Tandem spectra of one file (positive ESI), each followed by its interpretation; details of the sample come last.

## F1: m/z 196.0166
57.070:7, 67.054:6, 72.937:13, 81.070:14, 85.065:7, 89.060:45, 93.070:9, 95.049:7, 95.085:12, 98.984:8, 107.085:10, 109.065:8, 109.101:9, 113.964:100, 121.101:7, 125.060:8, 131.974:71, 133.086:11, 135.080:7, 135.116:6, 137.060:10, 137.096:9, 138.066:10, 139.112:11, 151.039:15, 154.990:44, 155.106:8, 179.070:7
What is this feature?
Reads as iron adduct ion (FeC6H10N3O+). (p = 0.60). It comes off at 388 s.

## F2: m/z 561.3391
55.055:7 (C4H7+), 57.070:5 (C4H9+), 67.054:7 (C5H7+), 81.070:9 (C6H9+), 83.085:8 (C6H11+), 93.070:7 (C7H9+), 95.049:5 (C6H7O+), 95.085:9 (C7H11+), 97.101:11 (C7H13+), 107.085:8 (C8H11+), 109.101:9 (C8H13+), 111.080:5 (C7H11O+), 119.085:5 (C9H11+), 125.096:18 (C8H13O+), 133.101:6 (C10H13+), 189.112:12 (C9H17O4+), 193.121:5, 227.127:26 (C12H19O4+), 245.137:12 (C12H21O5+), 263.200:5 (C17H27O2+), 281.211:15 (C17H29O3+), 345.203:17 (C19H30NaO4+), 419.241:6, 445.255:6 (C24H38NaO6+ (loss of C6H12O2)), 503.298:7 (C27H44NaO7+ (loss of C3H6O)), 525.343:5 (C29H49O8+ (loss of CHNa)), 526.342:5, 561.340:100 (C30H50NaO8+ (precursor))
What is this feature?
Tentative composition C30H50NaO8+. (p = 0.56). It comes off at 389 s.

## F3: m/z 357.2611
55.054:2 (C4H7+), 57.070:3 (C4H9+), 67.054:2 (C5H7+), 69.070:2 (C5H9+), 71.086:1 (C5H11+), 81.070:4 (C6H9+), 83.085:3 (C6H11+), 85.065:1 (C5H9O+), 85.101:1 (C6H13+), 86.060:1, 93.070:1 (C7H9+), 95.085:4 (C7H11+), 97.101:3 (C7H13+), 107.085:2 (C8H11+), 109.101:2 (C8H13+), 111.080:1 (C7H11O+), 121.101:2 (C9H13+), 125.096:2 (C8H13O+), 129.066:1, 130.050:1, 133.101:1 (C10H13+), 135.117:2 (C10H15+), 148.060:1, 149.133:1 (C11H17+), 189.112:2 (C9H17O4+ (loss of C9H21NaO)), 296.261:1, 296.294:7, 357.261:100 (C18H38NaO5+ (precursor))
Annotation?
Tentative composition C18H38NaO5+. (p = 0.82). It comes off at 389 s.

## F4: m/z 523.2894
55.055:7 (C4H7+), 57.034:11 (C3H5O+), 57.070:14 (C4H9+), 67.054:5 (C5H7+), 69.070:4, 71.049:16 (C4H7O+), 71.086:12 (C5H11+), 81.070:10 (C6H9+), 83.049:29 (C5H7O+), 83.085:8 (C6H11+), 85.101:7 (C6H13+), 93.070:4 (C7H9+), 95.085:17 (C7H11+), 97.101:5 (C7H13+), 101.060:14 (C5H9O2+), 107.086:5 (C8H11+), 109.101:11 (C8H13+), 123.117:4, 125.096:6 (C8H13O+), 149.023:52 (C8H5O3+), 149.096:3, 183.174:8 (C12H23O+), 184.073:24 (C9H12O4+•), 205.049:9 (C11H9O4+), 223.060:16 (C11H11O5+), 301.237:100 (C17H33O4+), 302.241:8
What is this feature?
Tentative composition C28H43O9+. (p = 0.77). It comes off at 389 s.

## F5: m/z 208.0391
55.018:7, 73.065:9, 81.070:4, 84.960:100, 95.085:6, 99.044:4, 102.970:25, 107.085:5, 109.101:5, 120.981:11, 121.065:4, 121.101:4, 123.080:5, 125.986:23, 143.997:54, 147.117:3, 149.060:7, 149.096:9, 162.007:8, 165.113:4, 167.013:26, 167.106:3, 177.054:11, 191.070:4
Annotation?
Reads as calcium adduct ion (CaC7H10N3O2+). A better scan would help confirm this. (p = 0.79). It comes off at 390 s.

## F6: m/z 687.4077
71.085:12 (C5H11+), 81.070:14 (C6H9+), 83.085:11 (C6H11+), 89.060:31, 93.070:12 (C7H9+), 95.085:19 (C7H11+), 97.101:11 (C7H13+), 107.085:26 (C8H11+), 109.101:18 (C8H13+), 121.101:13 (C9H13+), 125.096:17 (C8H13O+), 133.086:14, 139.075:21 (C8H11O2+), 149.132:16 (C11H17+), 153.091:12 (C9H13O2+), 163.148:11 (C12H19+), 189.112:12 (C9H17O4+), 191.143:14 (C13H19O+), 203.107:29 (C13H15O2+), 209.153:18 (C13H21O2+), 227.127:10 (C12H19O4+), 229.122:11 (C15H17O2+), 255.138:100 (C17H19O2+), 256.141:10, 273.148:12 (C17H21O3+), 463.283:18 (C30H39O4+), 481.294:39 (C30H41O5+), 499.306:12 (C30H43O6+ (loss of C5H12N6O2))
What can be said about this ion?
Tentative composition C35H55N6O8+. This spectrum alone may not be enough to confirm it. (p = 0.61). It comes off at 390 s.

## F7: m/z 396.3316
57.070:23 (C4H9+), 69.070:3, 71.086:26 (C5H11+), 73.065:4 (C4H9O+), 83.085:4 (C6H11+), 85.101:24 (C6H13+), 89.060:100 (C4H9O2+), 95.085:3, 97.065:3, 97.101:3, 107.070:3, 109.101:4, 130.086:4, 133.086:53 (C6H13O3+), 151.096:4 (C6H15O4+), 177.112:12 (C8H17O4+), 195.122:3, 229.216:5, 239.149:30 (C10H23O6+ (loss of C10H23N)), 355.152:12, 379.305:33 (C20H43O6+ (loss of NH3)), 380.309:5
Annotation?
[M+NH4]+ of C20H42O6; a weak lead is 2-[2-[2-[2-(2-decoxyethoxy)ethoxy]ethoxy]ethoxy]ethanol, CCCCCCCCCCOCCOCCOCCOCCOCCO or something close to it. Likely class: Organooxygen compounds. (p = 0.52). It comes off at 391 s.
Possible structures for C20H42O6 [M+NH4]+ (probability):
52% 2-[2-[2-[2-(2-decoxyethoxy)ethoxy]ethoxy]ethoxy]ethanol, CCCCCCCCCCOCCOCCOCCOCCOCCO
6% CCCCC(C)CCCCOCCOCCOCCOCCOCCO
5% CCCCCCC(C)CCOCCOCCOCCOCCOCCO
4% CC(C)CCCCCCCOCCOCCOCCOCCOCCO
4% CCCCCC(C)CCCOCCOCCOCCOCCOCCO
29% none of these

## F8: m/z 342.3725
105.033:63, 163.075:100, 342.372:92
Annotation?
Likely formula C22H48NO ([M]+, ion C22H48NO+). It comes off at 391 s.

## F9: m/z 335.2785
57.070:24 (C4H9+), 71.086:26 (C5H11+), 73.065:4, 81.070:3, 83.085:5 (C6H11+), 85.101:25 (C6H13+), 89.060:100, 95.085:3, 107.070:6 (C4H11O3+), 130.086:6, 133.086:39, 151.096:5 (C6H15O4+ (loss of C12H24O)), 177.112:7, 195.123:25 (C8H19O5+ (loss of C10H20)), 335.279:9 (C18H39O5+ (precursor))
Best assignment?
[M+H]+ of C18H38O5; a weak lead is 2-[2-[2-(2-decoxyethoxy)ethoxy]ethoxy]ethanol, CCCCCCCCCCOCCOCCOCCOCCO or something close to it. Likely class: Organooxygen compounds. (p = 0.69). It comes off at 392 s.
Possible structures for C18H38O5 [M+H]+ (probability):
69% 2-[2-[2-(2-decoxyethoxy)ethoxy]ethoxy]ethanol, CCCCCCCCCCOCCOCCOCCOCCO
31% none of these

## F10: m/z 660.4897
57.070:22 (C4H9+), 59.049:6 (C3H7O+), 71.086:28 (C5H11+), 73.065:8 (C4H9O+), 81.070:10 (C6H9+), 83.086:13 (C6H11+), 85.101:26 (C6H13+), 87.044:9 (C4H7O2+), 89.060:100 (C4H9O2+), 93.070:8 (C7H9+), 95.085:14 (C7H11+), 97.101:9 (C7H13+), 99.044:7 (C5H7O2+), 107.085:16 (C8H11+), 109.101:10 (C8H13+), 111.080:6 (C7H11O+), 117.091:7 (C6H13O2+), 121.101:8 (C9H13+), 123.116:6 (C9H15+), 125.096:13 (C8H13O+), 130.086:6, 133.086:58 (C6H13O3+), 135.116:7 (C10H15+), 149.096:6 (C10H13O+), 177.112:21 (C8H17O4+), 189.111:6 (C9H17O4+), 227.126:10, 229.217:6 (C14H29O2+)
Identity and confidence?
[M+NH4]+ of C32H66O12; a weak lead is CCCCCCCCCCOCCOCCOCCOCCOCCOCCOCCOCCOCCOCCOCCO or something close to it. Likely class: Organooxygen compounds. (p = 0.51). It comes off at 392 s.
Possible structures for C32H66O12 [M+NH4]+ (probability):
37% CCCCCCCCCCOCCOCCOCCOCCOCCOCCOCCOCCOCCOCCOCCO
63% none of these

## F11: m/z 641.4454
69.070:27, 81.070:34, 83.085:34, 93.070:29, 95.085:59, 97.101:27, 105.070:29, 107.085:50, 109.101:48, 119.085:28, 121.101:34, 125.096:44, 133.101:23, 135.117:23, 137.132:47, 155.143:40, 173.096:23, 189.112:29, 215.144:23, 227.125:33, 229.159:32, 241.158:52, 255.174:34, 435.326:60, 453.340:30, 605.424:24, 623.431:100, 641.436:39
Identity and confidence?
Precursor loses 2 H2O to 605.424. Small ions: 155.143 C10H19O+, 137.132 C10H17+, 135.117 C10H15+, 133.101 C10H13+, 125.096 C8H13O+, 121.101 C9H13+, 119.085 C9H11+, 109.101 C8H13+, 107.085 C8H11+, 105.070 C8H9+, 97.101 C7H13+, 95.085 C7H11+, 93.070 C7H9+, 83.085 C6H11+, 81.070 C6H9+, 69.070 C5H9+. No formula scored well. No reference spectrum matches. It comes off at 393 s.

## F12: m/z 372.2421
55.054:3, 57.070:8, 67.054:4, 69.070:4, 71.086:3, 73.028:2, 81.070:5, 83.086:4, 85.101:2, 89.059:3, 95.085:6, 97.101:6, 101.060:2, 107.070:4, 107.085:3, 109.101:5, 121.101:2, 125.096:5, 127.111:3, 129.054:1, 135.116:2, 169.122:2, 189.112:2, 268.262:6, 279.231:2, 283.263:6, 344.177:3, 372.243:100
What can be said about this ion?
Small ions: 169.122 C10H17O2+, 135.116 C10H15+, 129.054 C6H9O3+, 127.111 C8H15O+, 125.096 C8H13O+, 121.101 C9H13+, 109.101 C8H13+, 107.085 C8H11+, 107.070 C4H11O3+, 101.060 C5H9O2+, 97.101 C7H13+, 95.085 C7H11+, 89.059 C4H9O2+, 85.101 C6H13+, 83.086 C6H11+, 81.070 C6H9+, 73.028 C3H5O2+, 71.086 C5H11+, 69.070 C5H9+, 67.054 C5H7+, 57.070 C4H9+, 55.054 C4H7+. Often a marker: 89.059 (polyethylene glycol unit); isomers are possible. No formula scored well. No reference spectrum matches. It comes off at 393 s.

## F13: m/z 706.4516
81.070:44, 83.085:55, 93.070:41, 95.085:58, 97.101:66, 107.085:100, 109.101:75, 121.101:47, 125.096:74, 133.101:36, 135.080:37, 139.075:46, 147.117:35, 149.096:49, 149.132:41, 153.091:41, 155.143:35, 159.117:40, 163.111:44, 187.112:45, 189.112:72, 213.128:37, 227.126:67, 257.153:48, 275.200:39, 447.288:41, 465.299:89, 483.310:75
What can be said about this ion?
Small ions: 163.111 C11H15O+, 159.117 C12H15+, 155.143 C10H19O+, 149.132 C11H17+, 149.096 C10H13O+, 147.117 C11H15+, 135.080 C9H11O+, 133.101 C10H13+, 125.096 C8H13O+, 121.101 C9H13+, 109.101 C8H13+, 107.085 C8H11+, 97.101 C7H13+, 95.085 C7H11+, 93.070 C7H9+, 83.085 C6H11+, 81.070 C6H9+. No formula scored well. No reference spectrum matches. It comes off at 396 s.

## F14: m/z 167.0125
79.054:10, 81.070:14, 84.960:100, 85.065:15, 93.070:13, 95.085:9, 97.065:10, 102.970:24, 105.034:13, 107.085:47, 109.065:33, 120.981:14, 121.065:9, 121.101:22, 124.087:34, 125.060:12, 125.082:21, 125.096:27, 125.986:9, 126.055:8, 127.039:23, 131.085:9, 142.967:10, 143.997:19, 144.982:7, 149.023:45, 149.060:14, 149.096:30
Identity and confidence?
Reads as calcium adduct ion (CaC5H7N2O2+). A better scan would help confirm this. (p = 0.87). It comes off at 397 s.

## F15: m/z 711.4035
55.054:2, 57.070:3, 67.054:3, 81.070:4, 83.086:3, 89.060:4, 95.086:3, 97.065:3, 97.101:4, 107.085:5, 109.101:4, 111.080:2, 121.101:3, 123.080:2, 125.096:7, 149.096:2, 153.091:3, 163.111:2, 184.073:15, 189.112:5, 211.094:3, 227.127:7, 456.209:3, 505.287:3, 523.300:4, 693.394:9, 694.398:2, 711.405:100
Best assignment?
Precursor loses H2O to 693.394. Small ions: 163.111 C11H15O+, 149.096 C10H13O+, 125.096 C8H13O+, 123.080 C8H11O+, 121.101 C9H13+, 111.080 C7H11O+, 109.101 C8H13+, 107.085 C8H11+, 97.101 C7H13+, 97.065 C6H9O+, 95.086 C7H11+, 89.060 C4H9O2+, 83.086 C6H11+, 81.070 C6H9+, 67.054 C5H7+, 57.070 C4H9+, 55.054 C4H7+. Often a marker: 89.060 (polyethylene glycol unit); isomers are possible. Formula candidates: C36H59N2O12+ (96% of fragment height). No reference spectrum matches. It comes off at 398 s.

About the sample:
Source given for the study: built environment
Instrument: Q Exactive
Setting: research building
Method: C18 positive ESI Q Exactive Plus
Material: both metal part and wood surrounding (darkish area) surface swab
Surface location: MensRestroom_DoorHandle
Extract: 50% ethanol
Data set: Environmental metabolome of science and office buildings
Keywords: built environment
Repository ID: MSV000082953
